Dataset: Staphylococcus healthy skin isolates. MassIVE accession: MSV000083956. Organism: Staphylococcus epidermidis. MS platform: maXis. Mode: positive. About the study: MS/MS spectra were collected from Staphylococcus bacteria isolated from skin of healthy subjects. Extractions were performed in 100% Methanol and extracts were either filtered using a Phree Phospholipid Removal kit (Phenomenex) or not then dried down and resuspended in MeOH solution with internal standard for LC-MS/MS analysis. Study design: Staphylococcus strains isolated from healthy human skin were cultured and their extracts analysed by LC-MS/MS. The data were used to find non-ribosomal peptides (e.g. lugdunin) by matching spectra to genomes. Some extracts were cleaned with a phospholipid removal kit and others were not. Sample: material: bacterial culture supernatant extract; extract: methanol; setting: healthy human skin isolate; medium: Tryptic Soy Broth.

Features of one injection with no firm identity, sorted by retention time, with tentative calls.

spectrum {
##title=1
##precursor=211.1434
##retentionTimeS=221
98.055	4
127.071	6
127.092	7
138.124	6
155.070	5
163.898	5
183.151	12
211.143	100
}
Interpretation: Best ion formula, uncertain: C11H19N2O2+.

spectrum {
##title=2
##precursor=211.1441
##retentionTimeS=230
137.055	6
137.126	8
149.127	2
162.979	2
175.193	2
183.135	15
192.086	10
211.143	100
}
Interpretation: Best ion formula, uncertain: C11H19N2O2+. This scan alone may not settle the call.

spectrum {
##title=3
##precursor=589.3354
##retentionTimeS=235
110.072	3
125.072	5 <C6H9N2O+>
147.077	4 <C5H11N2O3+>
155.066	4
184.073	8
197.168	4
220.113	5 <C16H14N+>
223.121	5 <C15H15N2+>
229.152	28 <C11H21N2O3+>
230.155	8
233.151	4
236.132	16
244.125	6 <C5H18N5O6+>
245.117	12
251.149	5
255.118	4
263.142	4 <C19H19O+>
264.130	15 <C8H18N5O5+>
270.186	4
278.136	5
280.134	4 <C18H18NO2+>
287.139	6
294.132	3
326.206	100
327.219	11
347.125	4
348.209	6
350.132	4
360.175	10 <C15H26N3O7+>
366.132	4
372.700	5
435.278	4
458.265	3
586.219	5
587.203	4
589.338	6 <precursor>
}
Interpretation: Likely formula C29H44N6O7 ([M+H]+, ion C29H45N6O7+). This scan alone may not settle the call. (p = 0.80)

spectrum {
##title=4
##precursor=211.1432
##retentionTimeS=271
81.916	1
86.095	2 <C5H12N+>
104.074	1
106.043	2
110.090	1
149.054	1
154.121	2 <C9H16NO+ (C2H3NO lost)>
183.150	2 <C10H19N2O+ (CO lost)>
184.146	1
185.020	1
211.143	100 <precursor>
}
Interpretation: Likely formula C11H18N2O2 ([M+H]+, ion C11H19N2O2+). Class: Carboxylic acids and derivatives. (p = 0.74).
Chance of each structure for C11H18N2O2 [M+H]+: Cyclo(proline-leucine), CC(C)CC1NC(=O)C2CCCN2C1=O (35%) | something else (65%)

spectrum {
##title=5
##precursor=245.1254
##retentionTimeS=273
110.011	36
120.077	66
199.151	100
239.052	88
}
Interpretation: Best ion formula, uncertain: C14H17N2O2+. This scan alone may not settle the call.

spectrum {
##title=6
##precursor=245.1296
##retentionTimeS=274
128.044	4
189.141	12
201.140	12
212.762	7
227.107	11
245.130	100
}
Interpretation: Best ion formula, uncertain: C14H17N2O2+. This scan alone may not settle the call.

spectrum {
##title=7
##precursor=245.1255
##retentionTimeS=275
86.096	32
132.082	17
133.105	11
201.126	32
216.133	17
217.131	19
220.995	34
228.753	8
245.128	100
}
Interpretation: Best ion formula, uncertain: C14H17N2O2+. This scan alone may not settle the call.

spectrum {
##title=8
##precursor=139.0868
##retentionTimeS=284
96.056	9
107.059	15 <C6H7N2+ (CH4O lost)>
110.079	9
120.044	20
121.076	12 <C7H9N2+ (H2O lost)>
139.087	100 <precursor>
}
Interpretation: Best ion formula, uncertain: C7H11N2O+. (p = 0.58).
Chance of each structure for C7H10N2O [M+H]+: N-(4-methyl-3-methylidene-4H-pyridin-2-yl)hydroxylamine, C=C1C(NO)=NC=CC1C (14%) | 1-hydroxy-2,6-dimethylpyridin-4-imine, Cc1cc(=N)cc(C)n1O (3%) | N-[(Z)-(1-methyl-2-pyridinylidene)methyl]hydroxylamine, CN1C=CC=CC1=CNO (3%) | something else (80%)

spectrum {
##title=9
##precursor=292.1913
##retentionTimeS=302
109.106	3
120.081	25 <C8H10N+>
127.112	9 <C8H15O+>
146.945	1
149.064	4
166.048	3
166.086	100 <C9H12NO2+>
167.061	4
167.087	11
233.128	5
245.151	3
246.067	3
246.177	6
247.190	5
254.974	1
273.220	2
274.173	4
275.118	5
277.219	2
}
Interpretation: Likely formula C17H25NO3 ([M+H]+, ion C17H26NO3+). This scan alone may not settle the call. (p = 0.92).
Chance of each structure for C17H25NO3 [M+H]+: Phe-C8:0, CCCCCCCC(=O)NC(Cc1ccccc1)C(=O)O (17%) | something else (83%)

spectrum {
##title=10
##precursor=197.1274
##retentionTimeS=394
119.949	6
139.053	1
152.107	4 <C9H14NO+ (CH3NO lost)>
169.110	3
169.133	14 <C9H17N2O+ (CO lost)>
180.098	4
197.127	100 <precursor>
}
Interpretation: Best ion formula, uncertain: C10H17N2O2+. (p = 0.87).
Chance of each structure for C10H16N2O2 [M+H]+: 3-methyl-6-(3-methylbutylidene)piperazine-2,5-dione, CC(C)CC=C1NC(=O)C(C)NC1=O (12%) | CC(C)CC1C(=O)NC2CCC(=O)N21 (5%) | 5-ethyl-2-methylidene-5-(oxolan-2-yl)imidazolidin-4-one, C=C1NC(=O)C(CC)(C2CCCO2)N1 (4%) | 6-(2-methylpropyl)-4,7-diazaspiro[2.5]octane-5,8-dione, CC(C)CC1NC(=O)C2(CC2)NC1=O (3%) | something else (76%)

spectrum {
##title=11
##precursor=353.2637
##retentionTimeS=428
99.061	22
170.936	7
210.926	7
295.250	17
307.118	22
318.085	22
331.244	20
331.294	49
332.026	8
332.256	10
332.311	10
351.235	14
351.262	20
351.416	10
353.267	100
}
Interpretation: Best ion formula, uncertain: C19H38NaO4+. Another ion of the same compound would help confirm this. Much of the strong signal is not assigned to this ion.

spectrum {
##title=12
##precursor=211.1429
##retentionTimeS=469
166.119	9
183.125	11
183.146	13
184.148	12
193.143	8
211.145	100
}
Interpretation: Likely formula C11H18N2O2 ([M+H]+, ion C11H19N2O2+).

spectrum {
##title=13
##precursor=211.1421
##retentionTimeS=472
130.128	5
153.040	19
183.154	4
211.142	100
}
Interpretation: Composition C11H19N2O2+; not identified further. This scan alone may not settle the call.

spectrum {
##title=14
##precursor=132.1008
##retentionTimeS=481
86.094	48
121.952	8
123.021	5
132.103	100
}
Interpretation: Best ion formula, uncertain: C6H14NO2+.

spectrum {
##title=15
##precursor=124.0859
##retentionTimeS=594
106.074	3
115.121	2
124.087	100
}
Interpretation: Best ion formula, uncertain: C6H10N3+. This scan alone may not settle the call.
